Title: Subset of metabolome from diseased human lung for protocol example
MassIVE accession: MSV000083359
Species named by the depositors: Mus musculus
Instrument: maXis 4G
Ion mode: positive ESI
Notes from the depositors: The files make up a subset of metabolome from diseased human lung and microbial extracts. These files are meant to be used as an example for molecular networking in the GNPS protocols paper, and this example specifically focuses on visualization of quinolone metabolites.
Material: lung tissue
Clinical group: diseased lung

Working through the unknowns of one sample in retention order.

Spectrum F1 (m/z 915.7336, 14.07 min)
| 468.3744 | 5.1 |
| 469.3653 | 100.0 |
| 470.3650 | 22.7 |
| 471.3509 | 7.4 | C30H47O4+
| 911.6849 | 7.1 |
| 912.6379 | 7.2 |
Call: Best ion formula, uncertain: C58H100NaO6+.

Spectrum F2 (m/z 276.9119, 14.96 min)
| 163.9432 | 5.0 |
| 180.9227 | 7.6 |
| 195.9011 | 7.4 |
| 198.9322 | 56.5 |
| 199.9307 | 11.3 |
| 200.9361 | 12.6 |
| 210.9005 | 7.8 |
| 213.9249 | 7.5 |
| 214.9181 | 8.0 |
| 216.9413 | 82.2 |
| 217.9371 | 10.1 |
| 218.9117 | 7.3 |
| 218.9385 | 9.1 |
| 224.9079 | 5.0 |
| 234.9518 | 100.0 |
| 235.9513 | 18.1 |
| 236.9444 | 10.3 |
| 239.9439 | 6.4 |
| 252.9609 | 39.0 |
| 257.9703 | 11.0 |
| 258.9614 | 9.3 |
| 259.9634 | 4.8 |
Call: Likely inorganic or metal-containing ion.

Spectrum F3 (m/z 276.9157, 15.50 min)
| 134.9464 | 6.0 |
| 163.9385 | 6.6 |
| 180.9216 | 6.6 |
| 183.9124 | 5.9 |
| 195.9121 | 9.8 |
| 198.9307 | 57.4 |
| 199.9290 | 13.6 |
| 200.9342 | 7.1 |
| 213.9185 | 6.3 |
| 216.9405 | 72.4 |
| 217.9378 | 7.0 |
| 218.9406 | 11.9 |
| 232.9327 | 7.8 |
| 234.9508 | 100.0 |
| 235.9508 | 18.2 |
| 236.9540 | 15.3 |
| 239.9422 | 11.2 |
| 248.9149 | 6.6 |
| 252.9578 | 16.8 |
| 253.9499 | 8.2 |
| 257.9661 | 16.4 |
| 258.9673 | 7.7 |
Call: Likely inorganic or metal-containing ion.

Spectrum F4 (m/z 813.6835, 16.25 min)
| 120.9555 | 5.3 |
| 125.0021 | 8.3 |
| 146.9778 | 9.3 |
| 184.0738 | 100.0 |
| 185.0789 | 12.8 |
| 207.9971 | 12.2 |
| 262.0547 | 9.3 |
| 627.5204 | 7.2 | C36H72N2O4P+
| 628.5358 | 9.6 |
| 629.5273 | 7.3 | C37H74O5P+
| 809.6121 | 7.1 |
| 810.5644 | 19.8 |
| 810.6135 | 16.2 |
| 811.6023 | 20.9 |
| 813.6920 | 24.0 | C47H94N2O6P+ precursor
Call: Likely formula C47H93N2O6P ([M+H]+, ion C47H94N2O6P+).

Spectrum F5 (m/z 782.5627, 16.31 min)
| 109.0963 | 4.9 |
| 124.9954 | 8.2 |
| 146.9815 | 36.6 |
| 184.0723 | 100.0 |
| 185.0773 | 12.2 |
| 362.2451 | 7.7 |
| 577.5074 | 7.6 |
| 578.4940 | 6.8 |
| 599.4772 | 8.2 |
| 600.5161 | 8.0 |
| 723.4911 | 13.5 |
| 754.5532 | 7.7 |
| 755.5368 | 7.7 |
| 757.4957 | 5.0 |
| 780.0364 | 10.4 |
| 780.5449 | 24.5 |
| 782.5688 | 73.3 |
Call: Precursor loses C3H9N to 723.4911. No confident formula. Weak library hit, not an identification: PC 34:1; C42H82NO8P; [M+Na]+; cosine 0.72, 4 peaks.

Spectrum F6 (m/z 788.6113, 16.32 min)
| 125.0018 | 6.6 |
| 146.9853 | 8.4 | C4H4O4P+
| 184.0722 | 100.0 |
| 185.0768 | 7.7 |
| 263.2384 | 4.1 | C18H31O+
| 341.2777 | 6.7 |
| 604.4814 | 4.4 |
| 604.5472 | 5.4 |
| 605.5377 | 10.4 |
| 606.5232 | 5.4 |
| 768.5802 | 3.9 |
| 785.5713 | 6.0 |
| 786.5447 | 10.1 |
| 786.6017 | 27.0 |
Call: Best ion formula, uncertain: C44H87NO8P+. Likely class: Glycerophospholipids.

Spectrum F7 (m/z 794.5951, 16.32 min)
| 124.9984 | 14.1 | C2H6O4P+
| 136.1125 | 5.8 | C9H14N+
| 146.9800 | 5.6 |
| 161.1243 | 7.5 |
| 184.0718 | 100.0 |
| 185.0718 | 8.3 |
| 577.5267 | 7.6 | C34H74O4P+
| 605.5409 | 5.7 |
| 606.5315 | 5.8 |
| 653.5525 | 7.0 |
| 756.5229 | 5.6 |
| 760.5776 | 10.3 |
| 790.5679 | 5.4 |
| 791.5690 | 5.4 |
| 792.5625 | 10.2 |
Call: Likely formula C46H84NO7P ([M+H]+, ion C46H85NO7P+). Likely class: Glycerophospholipids.

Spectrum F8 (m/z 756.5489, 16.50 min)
| 125.0010 | 3.5 |
| 146.9827 | 13.0 | C4H4O4P+
| 166.0578 | 1.8 |
| 184.0743 | 100.0 |
| 185.0728 | 2.7 |
| 186.2401 | 1.1 |
| 441.1927 | 1.1 |
| 441.2310 | 1.6 |
| 549.4883 | 1.6 |
| 551.4996 | 2.7 |
| 552.4866 | 1.1 |
| 571.4588 | 1.8 |
| 573.4648 | 2.1 |
| 695.4783 | 1.6 |
| 696.4595 | 1.2 |
| 697.4398 | 1.3 |
| 732.5329 | 1.0 |
| 733.5714 | 1.0 |
| 752.5130 | 1.2 |
| 752.5704 | 1.1 |
| 754.5310 | 9.2 |
| 756.5484 | 13.6 | C42H79NO8P+ precursor
Call: Likely formula C42H78NO8P ([M+H]+, ion C42H79NO8P+). Likely class: Glycerophospholipids. This scan alone may not settle the call.

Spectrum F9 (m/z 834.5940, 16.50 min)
| 124.9952 | 3.9 |
| 146.9860 | 7.5 |
| 184.0720 | 100.0 |
| 185.0800 | 9.8 | C9H13O4+
| 208.0002 | 10.8 | C5H7NO6P+
| 575.4764 | 5.4 |
| 649.4688 | 6.3 |
| 649.5140 | 7.2 |
| 650.4918 | 3.6 |
| 652.6093 | 7.9 |
| 808.0201 | 4.1 |
| 830.5289 | 4.7 |
| 830.5847 | 7.0 |
| 831.5039 | 6.3 |
| 831.5757 | 4.3 |
| 832.5126 | 18.3 |
| 832.5749 | 36.6 |
| 834.5920 | 27.9 | C48H85NO8P+ precursor
Call: Probably PC 40:6, C48H84NO8P, as [M+H]+.

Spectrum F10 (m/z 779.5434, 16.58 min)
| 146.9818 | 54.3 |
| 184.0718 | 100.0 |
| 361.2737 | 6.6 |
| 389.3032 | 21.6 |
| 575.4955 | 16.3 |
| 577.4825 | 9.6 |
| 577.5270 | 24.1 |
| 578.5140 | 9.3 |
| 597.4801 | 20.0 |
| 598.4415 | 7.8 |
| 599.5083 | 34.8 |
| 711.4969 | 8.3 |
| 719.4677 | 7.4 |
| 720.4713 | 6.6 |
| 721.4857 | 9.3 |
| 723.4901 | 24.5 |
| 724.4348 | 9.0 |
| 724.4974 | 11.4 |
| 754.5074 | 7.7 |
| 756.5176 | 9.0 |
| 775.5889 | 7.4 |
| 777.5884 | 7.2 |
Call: Tentatively the lipid PC 36:6 (C44H76NO8P, [M+H]+). The selected precursor is its M+1 isotope peak.

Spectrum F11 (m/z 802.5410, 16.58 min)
| 125.0034 | 10.0 |
| 146.9854 | 19.0 | C4H4O4P+
| 184.0728 | 100.0 |
| 185.0790 | 9.5 |
| 186.0743 | 13.0 | C8H12NO4+
| 313.2740 | 4.2 | C19H37O3+
| 599.5172 | 5.4 |
| 645.4639 | 5.4 | C39H66O5P+
| 782.5566 | 10.0 |
| 783.5190 | 5.2 |
| 784.5527 | 4.2 |
| 799.5627 | 3.9 |
| 799.6006 | 6.0 |
| 800.5627 | 5.8 |
| 800.6539 | 6.9 |
Call: Probably PC 38:8, C46H76NO8P, as [M+H]+.

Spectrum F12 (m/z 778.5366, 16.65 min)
| 146.9823 | 78.3 | C4H4O4P+
| 184.0725 | 100.0 |
| 185.0779 | 14.0 |
| 389.2869 | 11.6 |
| 393.3080 | 11.9 |
| 441.2477 | 12.2 |
| 467.2433 | 11.1 |
| 504.3373 | 12.2 |
| 574.4724 | 10.4 |
| 575.4994 | 19.8 |
| 577.5242 | 42.8 | C37H69O4+
| 597.4611 | 28.8 |
| 597.4990 | 32.1 |
| 598.4780 | 11.5 |
| 599.5091 | 71.7 |
| 721.4659 | 26.4 |
| 723.4903 | 30.9 | C41H72O8P+
| 754.5286 | 19.5 |
| 756.5244 | 9.9 |
| 775.5996 | 9.8 |
| 776.5137 | 15.6 |
| 778.5288 | 27.2 | C44H77NO8P+ precursor
Call: Probably PC 36:6, C44H76NO8P, as [M+H]+.

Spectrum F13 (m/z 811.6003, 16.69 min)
| 125.0010 | 8.6 | C2H6O4P+
| 146.9821 | 18.3 |
| 150.1257 | 20.1 | C10H16N+
| 151.1271 | 4.9 |
| 184.0726 | 100.0 |
| 185.0792 | 10.2 | C9H13O4+
| 186.0779 | 5.6 |
| 603.5311 | 4.7 |
| 605.5283 | 4.7 |
| 626.4677 | 3.6 |
| 626.5212 | 4.2 |
| 627.5036 | 7.9 |
| 627.5501 | 4.9 |
| 631.4751 | 3.6 |
| 749.4689 | 3.6 |
| 782.5566 | 6.3 |
| 783.5493 | 4.4 |
| 806.5714 | 3.2 |
| 807.5729 | 8.5 |
| 808.5752 | 22.7 |
| 809.5527 | 17.1 |
| 811.6050 | 14.8 | C45H84N2O8P+ precursor
Call: Best ion formula, uncertain: C45H84N2O8P+.

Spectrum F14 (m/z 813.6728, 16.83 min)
| 135.1073 | 8.9 |
| 136.1080 | 4.4 |
| 146.9810 | 27.2 |
| 150.1276 | 53.6 | C10H16N+
| 151.1292 | 7.4 |
| 184.0729 | 100.0 |
| 185.0746 | 12.0 |
| 186.0888 | 6.1 | C5H17NO4P+
| 339.3029 | 4.6 |
| 505.2390 | 3.9 |
| 604.5518 | 4.6 |
| 627.4955 | 5.0 |
| 627.5361 | 5.4 |
| 783.5652 | 5.7 |
| 809.5539 | 4.8 |
| 810.5955 | 29.5 |
| 811.6050 | 25.1 |
| 813.6795 | 21.2 | C47H94N2O6P+ precursor
Call: Best ion formula, uncertain: C47H94N2O6P+. This scan alone may not settle the call.

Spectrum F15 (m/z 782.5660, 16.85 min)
| 121.1026 | 5.1 | C9H13+
| 125.0007 | 9.0 |
| 146.9812 | 86.2 | C2H5NaO4P+
| 164.9896 | 5.8 |
| 184.0727 | 53.5 |
| 185.0704 | 6.8 |
| 265.2455 | 6.9 |
| 441.2454 | 6.2 |
| 467.2551 | 6.5 | C23H41NaO6P+
| 576.4870 | 7.8 |
| 577.5135 | 26.7 |
| 578.5195 | 9.3 |
| 599.4937 | 30.4 |
| 600.4707 | 5.7 |
| 600.5129 | 10.4 |
| 723.4776 | 9.9 |
| 724.4955 | 11.4 | C38H72NNaO8P+
| 754.5504 | 5.4 |
| 756.5283 | 6.5 |
| 779.5063 | 6.3 |
| 780.5458 | 19.9 |
| 782.5612 | 100.0 | C42H82NNaO8P+ precursor
Call: Probably PC 34:1, C42H82NO8P, as [M+Na]+. Another ion of the same compound would help confirm this.

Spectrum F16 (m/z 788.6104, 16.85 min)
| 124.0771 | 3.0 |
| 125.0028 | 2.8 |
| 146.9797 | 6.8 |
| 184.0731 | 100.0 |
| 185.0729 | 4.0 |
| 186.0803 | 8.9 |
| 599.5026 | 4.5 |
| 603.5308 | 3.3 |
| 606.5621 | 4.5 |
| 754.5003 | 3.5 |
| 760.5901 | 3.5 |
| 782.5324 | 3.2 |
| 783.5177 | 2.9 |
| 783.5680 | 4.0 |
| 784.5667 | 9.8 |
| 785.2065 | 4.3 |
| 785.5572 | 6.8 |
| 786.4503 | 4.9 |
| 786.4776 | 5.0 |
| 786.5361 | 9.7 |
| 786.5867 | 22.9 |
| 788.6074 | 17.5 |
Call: Likely formula C44H86NO8P ([M+H]+, ion C44H87NO8P+). Likely class: Glycerophospholipids.

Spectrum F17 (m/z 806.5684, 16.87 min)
| 146.9823 | 9.2 | C4H4O4P+
| 184.0736 | 100.0 |
| 185.0701 | 9.0 |
| 239.2247 | 3.0 |
| 465.2467 | 2.2 |
| 467.2629 | 2.4 |
| 599.5052 | 3.2 |
| 603.5052 | 2.4 |
| 603.5546 | 2.3 |
| 605.5746 | 2.1 |
| 621.4857 | 2.9 |
| 625.4742 | 3.3 |
| 625.5350 | 2.4 |
| 756.5515 | 3.6 |
| 781.5576 | 2.4 |
| 782.5057 | 2.2 |
| 782.5779 | 5.1 |
| 803.4818 | 3.2 |
| 804.5590 | 3.5 |
| 806.5711 | 35.9 | C46H81NO8P+ precursor
Call: Probably PC 38:6, C46H80NO8P, as [M+H]+.

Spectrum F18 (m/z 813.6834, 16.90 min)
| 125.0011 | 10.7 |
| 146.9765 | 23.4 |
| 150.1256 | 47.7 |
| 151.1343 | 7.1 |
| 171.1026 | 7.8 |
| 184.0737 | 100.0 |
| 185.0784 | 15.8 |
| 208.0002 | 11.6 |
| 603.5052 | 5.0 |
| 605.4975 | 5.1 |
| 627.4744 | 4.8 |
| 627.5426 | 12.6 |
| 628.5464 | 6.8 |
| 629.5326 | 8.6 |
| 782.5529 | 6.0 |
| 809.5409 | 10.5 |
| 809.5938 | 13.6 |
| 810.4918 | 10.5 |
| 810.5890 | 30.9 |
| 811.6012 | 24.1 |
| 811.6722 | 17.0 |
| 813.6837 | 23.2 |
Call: Likely formula C47H93N2O6P ([M+H]+, ion C47H94N2O6P+).

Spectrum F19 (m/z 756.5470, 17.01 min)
| 124.9991 | 6.0 | C2H6O4P+
| 146.9806 | 29.0 |
| 184.0724 | 100.0 |
| 239.2315 | 5.5 |
| 294.3187 | 5.2 | C20H40N+
| 361.2710 | 7.1 | C23H37O3+
| 392.2892 | 5.7 | C20H43NO4P+
| 393.2990 | 7.3 | C24H41O4+
| 439.2141 | 6.0 |
| 441.2326 | 5.8 |
| 551.4901 | 5.9 |
| 552.5069 | 4.9 | C38H66NO+
| 571.4659 | 5.0 | C37H63O4+
| 572.4636 | 5.7 | C36H62NO4+
| 691.5040 | 8.8 | C41H72O6P+
| 697.4534 | 5.9 |
| 752.5097 | 7.7 |
| 752.5312 | 5.9 |
| 752.5504 | 7.2 |
| 753.5286 | 11.6 |
| 754.5397 | 45.4 |
| 756.5530 | 50.3 | C42H79NO8P+ precursor
Call: Best ion formula, uncertain: C42H79NO8P+.

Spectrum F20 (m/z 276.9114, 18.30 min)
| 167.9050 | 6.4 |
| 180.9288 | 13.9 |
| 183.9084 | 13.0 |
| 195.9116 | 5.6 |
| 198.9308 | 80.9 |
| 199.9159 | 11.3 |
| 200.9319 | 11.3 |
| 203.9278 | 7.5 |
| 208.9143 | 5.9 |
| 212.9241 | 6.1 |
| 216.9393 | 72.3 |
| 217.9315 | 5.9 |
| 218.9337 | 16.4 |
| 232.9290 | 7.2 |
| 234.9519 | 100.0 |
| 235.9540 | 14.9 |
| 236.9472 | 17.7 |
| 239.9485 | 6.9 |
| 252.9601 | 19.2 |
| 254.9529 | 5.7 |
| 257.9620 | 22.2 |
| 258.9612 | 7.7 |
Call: Likely inorganic or metal-containing ion.
